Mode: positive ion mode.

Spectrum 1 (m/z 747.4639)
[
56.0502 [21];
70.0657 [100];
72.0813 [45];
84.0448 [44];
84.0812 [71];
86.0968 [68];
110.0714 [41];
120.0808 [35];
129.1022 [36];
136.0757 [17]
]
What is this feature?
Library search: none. Formula candidates: C37H67N2O13+, score 0.14. Small ions: 120.0808 C8H10N+, 110.0714 C5H8N3+, 86.0968 C5H12N+, 84.0812 C5H10N+, 84.0448 C4H6NO+, 72.0813 C4H10N+, 70.0657 C4H8N+, 56.0502 C3H6N+. RT = 5.9 min

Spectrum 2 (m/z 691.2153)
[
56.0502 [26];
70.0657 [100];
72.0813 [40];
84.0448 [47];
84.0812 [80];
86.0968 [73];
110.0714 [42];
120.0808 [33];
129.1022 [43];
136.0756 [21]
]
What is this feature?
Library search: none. Formula: undetermined. Small ions: 120.0808 C8H10N+, 110.0714 C5H8N3+, 86.0968 C5H12N+, 84.0812 C5H10N+, 84.0448 C4H6NO+, 72.0813 C4H10N+, 70.0657 C4H8N+, 56.0502 C3H6N+. RT = 6.0 min

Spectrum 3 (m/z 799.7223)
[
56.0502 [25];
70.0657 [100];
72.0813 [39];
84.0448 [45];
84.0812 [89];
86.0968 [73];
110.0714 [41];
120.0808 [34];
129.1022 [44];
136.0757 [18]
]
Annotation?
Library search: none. Formula: undetermined. Small ions: 120.0808 C8H10N+, 110.0714 C5H8N3+, 86.0968 C5H12N+, 84.0812 C5H10N+, 84.0448 C4H6NO+, 72.0813 C4H10N+, 70.0657 C4H8N+, 56.0502 C3H6N+. RT = 6.0 min

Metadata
Species: Mus musculus
Acquired on: Q Exactive Plus
Health: acute Chagas disease
Material: oesophagus
Method: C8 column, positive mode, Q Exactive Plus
Treatment: infected, vehicle (water)
Strain: C3H/HeJ
Time: 17 days after infection
Dataset: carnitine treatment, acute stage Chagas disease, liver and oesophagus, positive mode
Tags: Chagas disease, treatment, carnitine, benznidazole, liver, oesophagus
